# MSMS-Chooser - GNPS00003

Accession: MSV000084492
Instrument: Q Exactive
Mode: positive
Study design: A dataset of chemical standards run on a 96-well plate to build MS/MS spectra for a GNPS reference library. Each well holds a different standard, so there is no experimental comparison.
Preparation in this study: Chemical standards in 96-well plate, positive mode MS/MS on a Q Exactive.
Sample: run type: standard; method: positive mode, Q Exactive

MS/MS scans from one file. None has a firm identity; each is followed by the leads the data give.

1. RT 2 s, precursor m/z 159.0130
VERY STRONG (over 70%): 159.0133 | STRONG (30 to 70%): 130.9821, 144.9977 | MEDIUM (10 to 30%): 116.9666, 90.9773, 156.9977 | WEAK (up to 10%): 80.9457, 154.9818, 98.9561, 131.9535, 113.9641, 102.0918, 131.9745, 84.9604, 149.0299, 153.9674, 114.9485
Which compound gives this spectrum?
Reads as inorganic or metal-containing ion.

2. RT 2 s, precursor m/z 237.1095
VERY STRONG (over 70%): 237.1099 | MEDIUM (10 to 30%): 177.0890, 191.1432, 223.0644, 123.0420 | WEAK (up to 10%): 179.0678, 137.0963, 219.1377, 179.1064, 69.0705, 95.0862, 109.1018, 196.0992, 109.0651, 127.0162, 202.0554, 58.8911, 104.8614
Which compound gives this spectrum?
Precursor loses C2H4O2 to 177.0890. By mass alone: 109.1018 C8H13+, 109.0651 C7H9O+, 95.0862 C7H11+, 69.0705 C5H9+. No formula scored well. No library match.

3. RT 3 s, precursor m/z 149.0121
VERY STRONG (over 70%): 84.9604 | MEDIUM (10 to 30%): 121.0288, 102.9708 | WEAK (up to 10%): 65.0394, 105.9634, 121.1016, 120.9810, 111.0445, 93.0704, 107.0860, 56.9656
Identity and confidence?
Precursor loses C2H6O to 102.9708. No formula scored well. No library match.

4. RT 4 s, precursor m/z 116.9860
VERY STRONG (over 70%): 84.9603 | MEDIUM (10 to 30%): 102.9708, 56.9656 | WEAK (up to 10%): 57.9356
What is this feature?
Reads as inorganic or metal-containing ion.

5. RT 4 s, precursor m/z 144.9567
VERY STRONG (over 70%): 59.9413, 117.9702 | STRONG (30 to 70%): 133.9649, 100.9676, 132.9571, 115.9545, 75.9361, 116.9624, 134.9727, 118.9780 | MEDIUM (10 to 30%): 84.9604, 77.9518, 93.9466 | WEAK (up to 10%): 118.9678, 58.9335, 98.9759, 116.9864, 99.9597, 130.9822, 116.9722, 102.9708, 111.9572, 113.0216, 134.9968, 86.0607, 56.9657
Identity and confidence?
Reads as inorganic or metal-containing ion.

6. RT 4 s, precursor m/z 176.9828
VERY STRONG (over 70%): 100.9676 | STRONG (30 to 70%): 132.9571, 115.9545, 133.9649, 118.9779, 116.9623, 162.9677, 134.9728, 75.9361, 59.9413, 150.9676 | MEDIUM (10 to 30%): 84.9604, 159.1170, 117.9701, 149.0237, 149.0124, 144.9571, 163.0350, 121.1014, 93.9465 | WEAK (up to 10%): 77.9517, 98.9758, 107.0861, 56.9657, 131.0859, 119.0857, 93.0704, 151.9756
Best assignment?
Reads as inorganic or metal-containing ion.

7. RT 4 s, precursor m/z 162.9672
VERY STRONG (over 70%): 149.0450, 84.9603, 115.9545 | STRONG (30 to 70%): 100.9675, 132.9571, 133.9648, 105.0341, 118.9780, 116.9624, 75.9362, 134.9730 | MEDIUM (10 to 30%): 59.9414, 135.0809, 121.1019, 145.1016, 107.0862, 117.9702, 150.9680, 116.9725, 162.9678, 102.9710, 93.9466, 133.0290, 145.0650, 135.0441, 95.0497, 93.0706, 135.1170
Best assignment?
Reads as inorganic or metal-containing ion.

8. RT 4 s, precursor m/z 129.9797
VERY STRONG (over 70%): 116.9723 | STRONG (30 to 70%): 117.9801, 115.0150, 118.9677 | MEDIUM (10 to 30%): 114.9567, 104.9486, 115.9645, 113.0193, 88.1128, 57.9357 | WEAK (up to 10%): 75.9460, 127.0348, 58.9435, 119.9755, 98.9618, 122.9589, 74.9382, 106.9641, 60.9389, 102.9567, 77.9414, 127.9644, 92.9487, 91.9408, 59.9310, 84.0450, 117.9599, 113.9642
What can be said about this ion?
Reads as inorganic or metal-containing ion.

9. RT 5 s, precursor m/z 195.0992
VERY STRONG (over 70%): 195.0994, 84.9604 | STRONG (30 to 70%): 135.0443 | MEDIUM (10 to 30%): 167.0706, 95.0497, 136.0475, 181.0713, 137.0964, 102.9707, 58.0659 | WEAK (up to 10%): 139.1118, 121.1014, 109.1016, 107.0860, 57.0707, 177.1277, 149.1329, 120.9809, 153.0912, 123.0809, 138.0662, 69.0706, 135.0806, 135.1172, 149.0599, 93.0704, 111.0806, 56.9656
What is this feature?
Tentative composition C9H16NaO3+. This spectrum alone may not be enough to confirm it.

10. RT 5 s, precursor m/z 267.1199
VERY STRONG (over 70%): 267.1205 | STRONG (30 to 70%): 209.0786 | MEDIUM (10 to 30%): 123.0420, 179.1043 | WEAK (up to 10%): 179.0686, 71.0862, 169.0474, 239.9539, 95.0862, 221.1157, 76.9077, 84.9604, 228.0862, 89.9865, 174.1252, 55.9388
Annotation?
Precursor loses CH2O2 to 221.1157. By mass alone: 174.1252 C7H16N3O2+, 95.0862 C7H11+, 71.0862 C5H11+. No formula scored well. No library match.

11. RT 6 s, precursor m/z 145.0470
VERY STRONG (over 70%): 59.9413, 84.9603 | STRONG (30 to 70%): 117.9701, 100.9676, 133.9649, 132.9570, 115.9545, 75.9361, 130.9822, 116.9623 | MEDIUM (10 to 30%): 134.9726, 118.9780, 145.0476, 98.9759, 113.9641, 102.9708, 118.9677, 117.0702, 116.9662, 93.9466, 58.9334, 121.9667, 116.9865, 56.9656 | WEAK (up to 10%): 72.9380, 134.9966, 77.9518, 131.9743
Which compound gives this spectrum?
No formula scored well. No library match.

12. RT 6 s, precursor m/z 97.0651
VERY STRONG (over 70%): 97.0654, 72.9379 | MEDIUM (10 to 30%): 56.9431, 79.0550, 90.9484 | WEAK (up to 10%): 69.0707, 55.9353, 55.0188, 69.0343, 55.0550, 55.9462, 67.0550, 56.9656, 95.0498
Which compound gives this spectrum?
Tentative composition C6H9O+. This spectrum alone may not be enough to confirm it.

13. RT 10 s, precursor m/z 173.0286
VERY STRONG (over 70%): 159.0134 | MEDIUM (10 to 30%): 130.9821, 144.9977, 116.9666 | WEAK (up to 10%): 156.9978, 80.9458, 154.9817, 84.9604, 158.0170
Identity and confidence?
Likely magnesium adduct ion: MgC4H6N4ONa+.

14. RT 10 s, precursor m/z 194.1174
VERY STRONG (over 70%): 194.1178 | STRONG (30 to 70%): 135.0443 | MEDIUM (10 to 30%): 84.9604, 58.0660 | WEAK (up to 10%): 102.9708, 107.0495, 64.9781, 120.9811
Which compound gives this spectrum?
[M]+ of C11H16NO2; best candidate, uncertain: (4-carboxyphenyl)methyl-trimethylazanium, C[N+](C)(C)Cc1ccc(C(=O)O)cc1.
Possible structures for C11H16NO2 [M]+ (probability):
- (4-carboxyphenyl)methyl-trimethylazanium, C[N+](C)(C)Cc1ccc(C(=O)O)cc1 0.53
- (3-carboxyphenyl)methyl-trimethylazanium, C[N+](C)(C)Cc1cccc(C(=O)O)c1 0.05
- other 0.42
Fragment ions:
- 58.0660 C3H8N+
- 135.0443 C8H7O2+ loss of C3H9N
- 194.1178 C11H16NO2+ precursor

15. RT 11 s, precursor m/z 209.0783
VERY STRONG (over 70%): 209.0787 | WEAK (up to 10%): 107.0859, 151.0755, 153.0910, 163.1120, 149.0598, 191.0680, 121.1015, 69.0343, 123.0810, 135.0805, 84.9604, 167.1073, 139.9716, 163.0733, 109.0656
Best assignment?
Tentative composition C9H14NaO4+. This spectrum alone may not be enough to confirm it.
Fragment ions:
- 69.0343 C4H5O+
- 107.0859 C8H11+
- 109.0656 C7H9O+
- 123.0810 C8H11O+ loss of CH3NaO3
- 135.0805 C9H11O+ loss of H3NaO3
- 149.0598 C9H9O2+ loss of H5NaO2
- 151.0755 C9H11O2+ loss of H3NaO2
- 163.0733 C8H12NaO2+ loss of CH2O2
- 209.0787 C9H14NaO4+ precursor
